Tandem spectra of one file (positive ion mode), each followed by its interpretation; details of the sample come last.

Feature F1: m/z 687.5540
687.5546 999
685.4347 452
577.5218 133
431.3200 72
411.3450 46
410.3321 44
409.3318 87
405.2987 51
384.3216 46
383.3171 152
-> The ion is C41H76NaO6+. This scan alone may not settle the call. Retention time: 754 s.

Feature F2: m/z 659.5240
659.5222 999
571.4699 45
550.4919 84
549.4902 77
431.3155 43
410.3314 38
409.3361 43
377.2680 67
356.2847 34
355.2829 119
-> Ion C39H72NaO6+, likely [M+Na]+ of C39H72O6; structure open. Class: Glycerolipids. (p = 0.92). Retention time: 642 s.
Peak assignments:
- 659.5222 = C39H72NaO6+ precursor
- 549.4902 = C37H66NaO+
- 377.2680 = C23H37O4+
- 355.2829 = C21H39O4+

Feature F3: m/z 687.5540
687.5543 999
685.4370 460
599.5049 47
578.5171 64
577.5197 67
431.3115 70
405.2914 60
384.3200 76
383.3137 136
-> The ion is C41H76NaO6+. Retention time: 752 s.

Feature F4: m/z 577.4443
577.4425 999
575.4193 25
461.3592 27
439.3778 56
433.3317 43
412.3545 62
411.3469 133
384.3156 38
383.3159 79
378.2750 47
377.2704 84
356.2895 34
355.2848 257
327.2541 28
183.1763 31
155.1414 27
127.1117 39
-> The ion is C33H62NaO6+. Another ion of the same compound would help confirm this. Retention time: 701 s.

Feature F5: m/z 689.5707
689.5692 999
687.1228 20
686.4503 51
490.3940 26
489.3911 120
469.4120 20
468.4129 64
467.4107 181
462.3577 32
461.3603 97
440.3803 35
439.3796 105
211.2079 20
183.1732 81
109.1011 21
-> The ion is C41H78NaO6+. Retention time: 695 s.

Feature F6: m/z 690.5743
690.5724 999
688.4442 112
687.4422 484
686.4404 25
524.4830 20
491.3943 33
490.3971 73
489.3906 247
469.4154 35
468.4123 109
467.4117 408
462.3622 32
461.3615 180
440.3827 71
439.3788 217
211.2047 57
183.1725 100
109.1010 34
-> The ion is C41H78NaO6+. What was isolated is the M+1 isotope of that ion. Retention time: 707 s.

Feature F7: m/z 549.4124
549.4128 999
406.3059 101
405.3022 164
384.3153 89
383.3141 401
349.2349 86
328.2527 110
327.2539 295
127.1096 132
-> The ion is C31H58NaO6+. This scan alone may not settle the call. Retention time: 669 s.

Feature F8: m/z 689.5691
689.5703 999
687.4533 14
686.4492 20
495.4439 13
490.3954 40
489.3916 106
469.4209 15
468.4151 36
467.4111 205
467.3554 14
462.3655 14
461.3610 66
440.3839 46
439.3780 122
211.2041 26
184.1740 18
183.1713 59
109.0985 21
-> The ion is C41H78NaO6+. Class: Glycerolipids. (p = 0.99). Retention time: 700 s.
Peak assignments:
- 689.5703 = C41H78NaO6+ precursor
- 489.3916 = C29H54NaO4+
- 439.3780 = C27H51O4+
- 211.2041 = C14H27O+
- 183.1713 = C12H23O+

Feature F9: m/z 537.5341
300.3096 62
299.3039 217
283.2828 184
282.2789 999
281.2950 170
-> [M+H]+ of C34H68N2O2; a weak lead is N-[2-(hexadecanoylamino)ethyl]hexadecanamide, CCCCCCCCCCCCCCCC(=O)NCCNC(=O)CCCCCCCCCCCCCCC or something close to it. Class: Fatty Acyls. (p = 0.68). Retention time: 717 s.
Structure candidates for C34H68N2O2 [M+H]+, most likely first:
- N-[2-(hexadecanoylamino)ethyl]hexadecanamide, CCCCCCCCCCCCCCCC(=O)NCCNC(=O)CCCCCCCCCCCCCCC (68%)
- not listed (32%)
Peak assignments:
- 299.3039 = C18H39N2O+
- 282.2789 = C18H36NO+
- 281.2950 = C18H37N2+

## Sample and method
Source given for the study: food metagenome
Instrument: maXis
Extract: ethanol-water (19:1)
Setting: solid material, frozen
Method: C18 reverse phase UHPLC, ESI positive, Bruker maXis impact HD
Material: Candy_NFS
Food category: food_source_plant
Project: GFOP - Food - Beverage - Data set 1
